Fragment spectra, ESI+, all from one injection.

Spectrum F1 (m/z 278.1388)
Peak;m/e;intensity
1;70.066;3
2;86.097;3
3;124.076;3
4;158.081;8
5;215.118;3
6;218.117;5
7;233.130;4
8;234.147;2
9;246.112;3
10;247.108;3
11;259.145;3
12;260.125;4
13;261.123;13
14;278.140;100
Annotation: Best ion formula, uncertain: C15H20NO4+. tR 200 s.

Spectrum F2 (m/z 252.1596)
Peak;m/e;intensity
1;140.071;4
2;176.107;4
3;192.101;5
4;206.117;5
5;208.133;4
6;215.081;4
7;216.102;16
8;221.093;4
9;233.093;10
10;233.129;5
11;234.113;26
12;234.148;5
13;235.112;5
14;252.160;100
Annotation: Best ion formula, uncertain: C14H22NO3+. tR 200 s.

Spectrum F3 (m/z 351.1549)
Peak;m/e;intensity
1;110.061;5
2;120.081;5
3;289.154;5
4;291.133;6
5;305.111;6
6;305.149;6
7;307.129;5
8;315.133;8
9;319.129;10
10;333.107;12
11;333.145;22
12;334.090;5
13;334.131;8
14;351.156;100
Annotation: Best ion formula, uncertain: C17H23N2O6+. tR 201 s.
Peaks:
- 110.061 = C6H8NO+
- 120.081 = C8H10N+
- 307.129 = C15H19N2O5+ loss of C2H4O
- 319.129 = C16H19N2O5+ loss of CH4O
- 333.145 = C17H21N2O5+ loss of H2O
- 351.156 = precursor
Possible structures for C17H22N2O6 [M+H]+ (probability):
- 0.09 NC1C2C(CC(=O)O)OCC=C3CN4CCC1(C(=O)C(=O)O)C4CC32
- 0.03 COCCNC(=O)c1c(-c2ccc(OC)c(OC)c2)noc1C(C)O
- 0.88 none of these

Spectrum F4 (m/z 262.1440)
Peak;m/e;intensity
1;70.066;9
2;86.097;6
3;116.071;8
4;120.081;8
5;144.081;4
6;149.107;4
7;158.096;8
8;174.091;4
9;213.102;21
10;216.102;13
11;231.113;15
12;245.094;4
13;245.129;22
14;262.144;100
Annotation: Best ion formula, uncertain: C15H20NO3+. tR 201 s.

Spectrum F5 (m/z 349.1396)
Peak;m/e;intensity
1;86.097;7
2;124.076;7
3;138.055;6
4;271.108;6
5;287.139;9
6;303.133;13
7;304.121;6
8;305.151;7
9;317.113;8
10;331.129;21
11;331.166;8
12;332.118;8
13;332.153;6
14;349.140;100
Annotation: Ion formula C17H21N2O6+; adduct and structure open. tR 202 s.
Peaks:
- 86.097 = C5H12N+
- 124.076 = C7H10NO+
- 138.055 = C7H8NO2+
- 271.108 = C15H15N2O3+ loss of C2H6O3
- 287.139 = C16H19N2O3+ loss of CH2O3
- 305.151 = C16H21N2O4+ loss of CO2
- 317.113 = C16H17N2O5+ loss of CH4O
- 349.140 = precursor

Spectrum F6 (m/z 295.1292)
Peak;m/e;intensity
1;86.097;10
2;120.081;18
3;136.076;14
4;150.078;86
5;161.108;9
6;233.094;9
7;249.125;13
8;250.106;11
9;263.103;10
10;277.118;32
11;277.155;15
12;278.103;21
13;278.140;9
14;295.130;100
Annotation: Ion formula C14H19N2O5+; adduct and structure open. tR 202 s.
Peaks:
- 86.097 = C5H12N+
- 120.081 = C8H10N+ loss of C6H9NO5
- 136.076 = C8H10NO+ loss of C6H9NO4
- 161.108 = C10H13N2+ loss of C4H6O5
- 233.094 = C12H13N2O3+ loss of C2H6O2
- 249.125 = C13H17N2O3+ loss of CH2O2
- 263.103 = C13H15N2O4+ loss of CH4O
- 277.118 = C14H17N2O4+ loss of H2O
- 278.103 = C14H16NO5+ loss of NH3
- 295.130 = precursor

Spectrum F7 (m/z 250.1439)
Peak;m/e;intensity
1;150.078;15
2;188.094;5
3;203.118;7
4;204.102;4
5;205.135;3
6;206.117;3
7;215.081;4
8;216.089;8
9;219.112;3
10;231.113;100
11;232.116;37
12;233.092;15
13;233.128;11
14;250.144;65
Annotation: Best ion formula, uncertain: C14H20NO3+. tR 203 s.

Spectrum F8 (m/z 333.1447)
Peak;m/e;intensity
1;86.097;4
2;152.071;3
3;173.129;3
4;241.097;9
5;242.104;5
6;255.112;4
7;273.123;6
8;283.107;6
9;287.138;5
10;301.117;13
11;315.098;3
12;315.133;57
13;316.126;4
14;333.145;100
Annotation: Likely formula C17H20N2O5 ([M+H]+, ion C17H21N2O5+). tR 204 s.

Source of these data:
Source given for the study: environmental samples
Study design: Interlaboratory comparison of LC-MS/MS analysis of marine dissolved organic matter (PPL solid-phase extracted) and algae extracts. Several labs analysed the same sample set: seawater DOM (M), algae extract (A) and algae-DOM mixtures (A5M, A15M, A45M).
This injection: method: laboratory 12; material: algae extract 15% in marine DOM; extract: PPL solid-phase extraction
Title: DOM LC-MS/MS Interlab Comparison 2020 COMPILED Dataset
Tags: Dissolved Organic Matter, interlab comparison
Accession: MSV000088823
